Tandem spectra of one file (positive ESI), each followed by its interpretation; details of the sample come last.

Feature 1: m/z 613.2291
167.0702 (89, C9H11O3+), 181.0498 (29, C9H9O4+), 191.0709 (41, C11H11O3+), 192.0783 (38, C11H12O3+•), 205.0865 (31, C12H13O3+), 210.0884 (66, C11H14O4+•), 314.0785 (25, C17H14O6+•), 315.0863 (100, C17H15O6+), 506.1584 (25, C28H26O9+•), 524.1707 (40, C28H28O10+•)
Result: Ion C32H37O12+, likely [M+H]+ of C32H36O12; structure open. Likely class: Furanoid lignans. This scan alone may not settle the call. RT = 5.2 min

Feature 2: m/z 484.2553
83.0498 (3), 85.0290 (4), 122.0967 (22, C8H12N+), 222.1490 (6, C13H20NO2+), 240.1598 (2), 322.2014 (100, C18H28NO4+), 484.2547 (28, precursor)
Result: Ion C24H38NO9+, likely [M+H]+ of C24H37NO9; structure open. RT = 5.0 min

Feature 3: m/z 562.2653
122.0967 (14, C8H12N+), 145.0288 (2), 177.0548 (100, C10H9O3+), 222.1493 (2), 240.1595 (21, C13H22NO3+), 305.1025 (6, C16H17O6+), 416.2069 (20, C23H30NO6+), 562.2649 (43, precursor)
Result: Ion C29H40NO10+, likely [M+H]+ of C29H39NO10; structure open. RT = 4.7 min.
Ranked candidates for C29H39NO10 [M+H]+: CC=C(C)C(=O)OC1CN2CCCC2C1COC(=O)C=Cc1ccc(OC2OC(C)C(O)C(O)C2O)c(OC)c1 (in silico), p=0.10; CC=C(C)C(=O)OC1CCN2CCC(COC(=O)C=Cc3ccc(OC4OC(C)C(O)C(O)C4O)c(OC)c3)C12 (in silico), p=0.05; not listed, p=0.85

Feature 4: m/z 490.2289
57.0343 (5, C3H5O+), 71.0499 (52, C4H7O+), 85.0290 (100, C4H5O2+), 111.0444 (4, C6H7O2+), 127.0393 (4, C6H7O3+), 129.0548 (78, C6H9O3+), 145.0496 (4, C6H9O4+), 147.0653 (27, C6H11O4+), 164.0920 (8, C6H14NO4+), 165.0912 (14, C10H13O2+)
Result: Tentatively Eugenol rutinoside, C=CCc1ccc(OC2OC(COC3OC(C)C(O)C(O)C3O)C(O)C(O)C2O)c(OC)c1 or a related isomer (C22H32O11, [M+NH4]+). RT = 4.8 min.
Ranked candidates for C22H32O11 [M+NH4]+: Eugenol rutinoside, C=CCc1ccc(OC2OC(COC3OC(C)C(O)C(O)C3O)C(O)C(O)C2O)c(OC)c1, p=0.35; not listed, p=0.65

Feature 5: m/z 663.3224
71.0499 (15, C4H7O+), 85.0290 (31, C4H5O2+), 109.0652 (58, C7H9O+), 111.0442 (10, C6H7O2+), 129.0549 (18, C6H9O3+), 135.0805 (25, C9H11O+), 153.0914 (9, C9H13O2+), 173.1329 (11, C13H17+), 191.1432 (87, C13H19O+), 209.1537 (100, C13H21O2+)
Result: Tentative composition C31H51O15+. This ion alone may not settle the call. RT = 4.6 min

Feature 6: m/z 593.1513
313.0344 (3), 329.0304 (2), 343.0451 (87, C17H11O8+), 369.0606 (4, C19H13O8+), 385.0546 (4, C19H13O9+), 393.0607 (30), 411.0709 (26, C21H15O9+), 429.0820 (3), 447.0927 (100, C21H19O11+), 593.1517 (3, precursor)
Result: Tentative composition C27H29O15+. RT = 4.8 min

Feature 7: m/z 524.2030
138.0915 (16, C8H12NO+), 166.0864 (100, C9H12NO2+), 327.0975 (25, C17H15N2O5+), 339.0977 (28, C18H15N2O5+), 359.1237 (44, C18H19N2O6+), 371.1235 (31, C19H19N2O6+), 446.1712 (22, C25H24N3O5+ (loss of C2H6O3)), 464.1821 (50, C25H26N3O6+ (loss of C2H4O2)), 492.1769 (67, C26H26N3O7+ (loss of CH4O)), 524.2064 (25, precursor)
Result: Ion C27H30N3O8+, likely [M+H]+ of C27H29N3O8; structure open. RT = 4.8 min

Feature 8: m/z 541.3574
81.0704 (15, C6H9+), 85.0654 (22, C5H9O+), 111.0809 (31, C7H11O+), 123.1172 (24, C9H15+), 153.1278 (14, C10H17O+), 239.2007 (91, C15H27O2+), 257.2111 (36, C15H29O3+), 289.2524 (19, C20H33O+), 307.2634 (88), 325.2741 (100)
Result: Tentative composition C26H53O11+. RT = 4.6 min

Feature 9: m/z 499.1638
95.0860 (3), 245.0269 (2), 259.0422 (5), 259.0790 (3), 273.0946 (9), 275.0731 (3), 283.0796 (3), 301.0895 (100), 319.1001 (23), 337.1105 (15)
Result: Mass differences fit C6H10O5 to 337.1105, C6H12O6 to 319.1001. Tentative formulas, best first: C23H31O10S+, score 0.34. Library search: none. RT = 4.5 min

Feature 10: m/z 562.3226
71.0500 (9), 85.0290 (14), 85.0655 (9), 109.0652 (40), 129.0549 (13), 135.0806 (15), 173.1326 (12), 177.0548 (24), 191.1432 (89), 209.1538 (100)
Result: Tentative formulas, best first: C27H48NO11+, score 0.79. Under C27H48NO11+: main product ions: 209.1538 C13H21O2+, 191.1432 C13H19O+, 177.0548 C10H9O3+, 173.1326 C13H17+, 135.0806 C9H11O+, 129.0549 C6H9O3+, 109.0652 C7H9O+, 85.0655 C5H9O+, 85.0290 C4H5O2+, 71.0500 C4H7O+. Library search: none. RT = 4.5 min

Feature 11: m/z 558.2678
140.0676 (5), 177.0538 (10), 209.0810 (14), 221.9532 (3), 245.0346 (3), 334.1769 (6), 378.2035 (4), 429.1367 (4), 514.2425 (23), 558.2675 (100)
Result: Mass differences fit C6H12O6 to 378.2035. Formula: undetermined. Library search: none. RT = 4.9 min

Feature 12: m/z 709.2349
69.0707 (100, C5H9+), 85.0290 (5, C4H5O2+), 97.0654 (9, C6H9O+), 111.0445 (11, C6H7O2+), 115.0756 (11, C6H11O2+), 129.0551 (9, C6H9O3+), 171.0655 (8, C8H11O4+), 189.0758 (11, C8H13O5+), 243.1235 (23, C12H19O5+), 303.0506 (29, C15H11O7+)
Result: Ion C33H41O17+, likely [M+H]+ of C33H40O17; structure open. This scan alone may not settle the call. RT = 5.1 min

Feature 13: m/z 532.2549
122.0967 (10, C8H12N+), 147.0441 (54, C9H7O2+), 201.0548 (1), 222.1486 (2), 240.1595 (17, C13H22NO3+), 275.0913 (10, C15H15O5+), 293.1018 (1), 386.1963 (9, C22H28NO5+), 532.2544 (100, precursor)
Result: Tentatively CC=C(C)C(=O)OC1CN2CCCC2C1COC(=O)C=Cc1ccc(OC2OC(C)C(O)C(O)C2O)cc1 or a related isomer (C28H37NO9, [M+H]+). RT = 4.8 min.
Ranked candidates for C28H37NO9 [M+H]+: CC=C(C)C(=O)OC1CN2CCCC2C1COC(=O)C=Cc1ccc(OC2OC(C)C(O)C(O)C2O)cc1, p=0.55; not listed, p=0.45

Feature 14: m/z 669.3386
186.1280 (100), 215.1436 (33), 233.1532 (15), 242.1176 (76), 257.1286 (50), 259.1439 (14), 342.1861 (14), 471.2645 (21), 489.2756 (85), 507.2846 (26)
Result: Mass differences fit C6H10O5 to 507.2846, C6H12O6 to 489.2756. Tentative formulas, best first: C36H49N2O10+, score 0.10. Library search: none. RT = 5.1 min

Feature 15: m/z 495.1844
212.8269 (2), 213.1276 (4, C15H17O+), 289.0558 (2, C11H13O9+), 356.1177 (2), 388.2001 (2), 409.1833 (5, C19H30NaO8+ (loss of C3H2O3)), 451.1941 (39, C21H32NaO9+ (loss of CO2)), 452.1352 (2), 477.2868 (2), 495.1856 (100, precursor)
Result: Tentative composition C22H32NaO11+. RT = 5.0 min

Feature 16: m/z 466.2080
137.0599 (4), 163.0393 (4), 166.0865 (10, C9H12NO2+), 184.0970 (15, C9H14NO3+), 191.0339 (4), 209.0447 (3), 364.1399 (6, C18H22NO7+), 392.1342 (100, C19H22NO8+ (loss of C4H10O)), 448.1974 (5, C23H30NO8+ (loss of H2O)), 466.2077 (72, precursor)
Result: Ion C23H32NO9+, likely [M+H]+ of C23H31NO9; structure open. This scan alone may not settle the call. RT = 4.7 min.
Ranked candidates for C23H31NO9 [M+H]+: CC=C1C(=O)OC2CCN(C)CC=C(COC(=O)C(C)(OC(C)=O)C(C)C1OC(C)=O)C2=O, p=0.12; not listed, p=0.88

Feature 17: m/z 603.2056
90.0235 (1), 189.0521 (6, C9H10NaO3+), 233.0792 (2, C11H14NaO4+), 365.1194 (8, C16H22NaO8+), 379.1364 (19, C17H24NaO8+), 395.1308 (4, C17H24NaO9+), 440.1432 (8, C22H25NaO8+•), 441.1514 (22, C22H26NaO8+), 577.1560 (1), 603.2052 (100, precursor)
Result: Tentative composition C28H36NaO13+. This scan alone may not settle the call. RT = 5.0 min

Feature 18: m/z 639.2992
373.1569 (1), 415.2105 (4, C22H32NaO6+), 459.2354 (12, C24H36NaO7+), 473.1801 (1), 477.2062 (1), 503.1843 (1), 521.2002 (3, C24H34NaO11+), 565.2266 (1, C26H38NaO12+ (loss of C4H10O)), 595.2724 (19), 639.2985 (100, precursor)
Result: Tentative composition C30H48NaO13+. This ion alone may not settle the call. RT = 4.8 min

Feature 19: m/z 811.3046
178.0498 (7, C9H8NO3+), 271.1077 (9, C15H15N2O3+), 283.1080 (44, C16H15N2O3+), 301.1185 (100, C16H17N2O4+), 313.1190 (6, C17H17N2O4+), 319.1290 (16, C16H19N2O5+), 478.1628 (5), 595.2197 (8, C32H35O11+), 613.2298 (29), 631.2401 (32, C33H35N4O9+)
Result: Tentative composition C39H47N4O15+. RT = 4.7 min

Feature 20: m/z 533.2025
85.0290 (11, C4H5O2+), 167.0704 (100, C9H11O3+), 175.0755 (41, C11H11O2+), 187.0758 (16, C12H11O2+), 191.0704 (13, C11H11O3+), 193.0862 (20, C11H13O3+), 309.1125 (13, C19H17O4+), 321.1124 (17, C20H17O4+), 341.1386 (21, C20H21O5+), 353.1387 (29, C21H21O5+)
Result: Tentatively COc1cc(C2Oc3c(OC)cc(C=CCO)cc3C2COC2OC(CO)C(O)C(O)C2O)cc(OC)c1O or a related isomer (C27H34O12, [M+H-H2O]+). Likely class: 2-arylbenzofuran flavonoids. RT = 4.7 min

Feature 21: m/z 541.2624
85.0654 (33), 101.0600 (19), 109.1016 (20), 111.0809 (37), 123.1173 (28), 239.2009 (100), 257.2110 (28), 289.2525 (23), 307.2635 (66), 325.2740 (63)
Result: Fragments with one fitting formula: 123.1173 C9H15+, 111.0809 C7H11O+, 109.1016 C8H13+, 101.0600 C5H9O2+, 85.0654 C5H9O+. Tentative formulas, best first: C25H42NaO11+, score 0.26; C27H41O11+, score 0.14. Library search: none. RT = 4.6 min

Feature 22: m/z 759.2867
153.0547 (49, C8H9O3+), 167.0703 (16, C9H11O3+), 209.0809 (10, C11H13O4+), 216.0788 (8), 229.0861 (8, C14H13O3+), 307.0965 (37, C19H15O4+), 323.1276 (7, C20H19O4+), 339.1232 (100, C20H19O5+), 341.1390 (11, C20H21O5+), 351.1230 (19, C21H19O5+)
Result: Tentative composition C38H47O16+. RT = 4.7 min

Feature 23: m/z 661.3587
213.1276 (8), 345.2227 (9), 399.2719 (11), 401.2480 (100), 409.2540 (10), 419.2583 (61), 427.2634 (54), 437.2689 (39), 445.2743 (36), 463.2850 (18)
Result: The ion is C36H53O11+. This scan alone may not settle the call. Some main peaks are unassigned, so the spectrum may be mixed. RT = 4.9 min

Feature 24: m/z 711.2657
137.0597 (19, C8H9O2+), 167.0703 (100, C9H11O3+), 175.0755 (81, C11H11O2+), 191.0704 (24, C11H11O3+), 193.0861 (53, C11H13O3+), 319.0981 (27, C20H15O4+), 321.1107 (23), 339.1229 (33, C20H19O5+), 351.1234 (30, C21H19O5+), 353.1384 (28, C21H21O5+)
Result: Tentative composition C37H43O14+. RT = 4.9 min

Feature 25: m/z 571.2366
212.1723 (2), 263.0728 (19, C8H16NaO8+), 281.0833 (8, C8H18NaO9+), 347.0942 (4, C12H20NaO10+), 348.2721 (1), 349.1102 (2, C12H22NaO10+), 395.2044 (21, C19H32NaO7+), 425.1233 (5), 425.1762 (2), 571.2345 (100, precursor)
Result: Tentative composition C25H40NaO13+. This ion alone may not settle the call. RT = 4.5 min

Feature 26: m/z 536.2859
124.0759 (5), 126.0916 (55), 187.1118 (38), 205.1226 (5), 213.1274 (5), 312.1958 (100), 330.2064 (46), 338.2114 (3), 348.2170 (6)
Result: Tentative formulas, best first: C28H42NO9+, score 0.88. Under C28H42NO9+: assigned ions: 348.2170 C20H30NO4+, 330.2064 C20H28NO3+, 312.1958 C20H26NO2+, 213.1274 C15H17O+, 205.1226 C13H17O2+, 187.1118 C13H15O+. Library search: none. RT = 4.8 min

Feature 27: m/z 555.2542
126.0916 (5, C7H12NO+), 152.0709 (7, C8H10NO2+), 166.0500 (4, C8H8NO3+), 182.0451 (4), 194.0454 (3), 271.1070 (5, C15H15N2O3+), 283.1078 (10, C16H15N2O3+), 289.1191 (4, C15H17N2O4+), 301.1183 (28, C16H17N2O4+), 319.1291 (100, C16H19N2O5+)
Result: Ion C26H39N2O11+, likely [M+H]+ of C26H38N2O11; structure open. RT = 4.9 min

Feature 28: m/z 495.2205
84.9288 (7), 146.1357 (7), 228.7366 (8), 244.9841 (7), 271.9562 (8), 289.0539 (12, C9H14NaO9+), 435.2015 (54), 451.1933 (36, C21H32NaO9+ (loss of C2H4O)), 454.2165 (16, C21H35NaO9+•), 495.2220 (100, precursor)
Result: Tentative composition C23H36NaO10+. RT = 4.9 min

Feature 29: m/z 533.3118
383.1983 (15), 397.2540 (17, C29H33O+), 399.2321 (26, C28H31O2+), 415.2646 (14, C29H35O2+), 417.2428 (70, C28H33O3+), 425.2479 (100), 435.2534 (46, C28H35O4+ (loss of C2H10O4)), 443.2587 (68, C30H35O3+ (loss of H10O5)), 461.2682 (34, C30H37O4+ (loss of H8O4)), 471.2748 (23, C28H39O6+ (loss of C2H6O2))
Result: Tentative composition C30H45O8+. RT = 4.5 min

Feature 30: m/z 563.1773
69.0707 (3), 129.0545 (4, C6H9O3+), 167.0708 (3), 191.0705 (16, C11H11O3+), 192.0782 (52, C11H12O3+•), 243.1229 (3), 303.0500 (100, C15H11O7+), 341.1025 (3), 353.1024 (16, C20H17O6+), 371.1129 (12, C20H19O7+)
Result: Tentative composition C27H31O13+. RT = 5.0 min.
Ranked candidates for C27H30O13 [M+H]+: CCCCCC(=O)OCC1OC(Oc2c(-c3ccc(O)c(O)c3)oc3cc(O)cc(O)c3c2=O)C(O)C(O)C1O, p=0.36; O=c1c(OC2CC(O)CC(CO)O2)c(-c2ccc(O)cc2)oc2cc(O)c(OC3CC(O)CC(CO)O3)c(O)c12, p=0.14; not listed, p=0.50

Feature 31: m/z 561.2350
109.1016 (7, C8H13+), 147.1170 (6, C11H15+), 151.0756 (3), 163.0393 (5, C9H7O3+), 189.1269 (10, C13H17O+), 193.1222 (12, C12H17O2+), 207.1380 (13, C13H19O2+), 208.1459 (22, C13H20O2+•), 351.1592 (5, C22H23O4+), 369.1699 (100, C22H25O5+)
Result: Tentative composition C29H37O11+. This scan alone may not settle the call. RT = 5.2 min

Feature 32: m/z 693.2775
166.0867 (2), 204.0658 (14, C11H10NO3+), 259.1078 (5, C14H15N2O3+), 301.1185 (51, C16H17N2O4+), 319.1291 (100, C16H19N2O5+), 325.1183 (5, C18H17N2O4+), 337.1395 (17, C16H21N2O6+), 675.2652 (4)
Result: Ion C35H41N4O11+, likely [M+H]+ of C35H40N4O11; structure open. Likely class: Tetrapyrroles and derivatives. RT = 4.7 min.
Ranked candidates for C35H40N4O11 [M+H]+: COC(=O)C1C(=O)c2c([nH]c(Cc3[nH]c(C=O)c(C)c3CCO)c2C)C1c1[nH]c(C=C2NC(=O)C(C(O)CO)=C2CO)c(C)c1CCC(=O)O (in silico), p=0.11; not listed, p=0.89

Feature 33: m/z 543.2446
213.1275 (50, C15H17O+), 267.1383 (14, C18H19O2+), 297.1486 (26, C19H21O3+), 299.1636 (13, C19H23O3+), 309.1488 (12), 315.1594 (21, C19H23O4+), 327.1593 (19), 345.1696 (100, C20H25O5+), 363.1804 (97, C20H27O6+), 381.1907 (82, C20H29O7+)
Result: Ion C26H39O12+, likely [M+H]+ of C26H38O12; structure open. Likely class: Prenol lipids. RT = 4.9 min

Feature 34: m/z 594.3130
85.0290 (22, C4H5O2+), 127.0392 (10, C6H7O3+), 141.0183 (22, C6H5O4+), 145.0497 (30, C6H9O4+), 147.1169 (100, C11H15+), 149.1327 (47, C11H17+), 159.0289 (6, C6H7O5+), 163.0603 (14, C6H11O5+), 203.1796 (56, C15H23+), 221.1901 (24, C15H25O+)
Result: Tentative composition C27H48NO13+. RT = 5.0 min

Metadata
Sample origin: Arnoglossum plantagineum
MS platform: Orbitrap Fusion
Setting: botanical garden, adult live plants
Material: leaf
Data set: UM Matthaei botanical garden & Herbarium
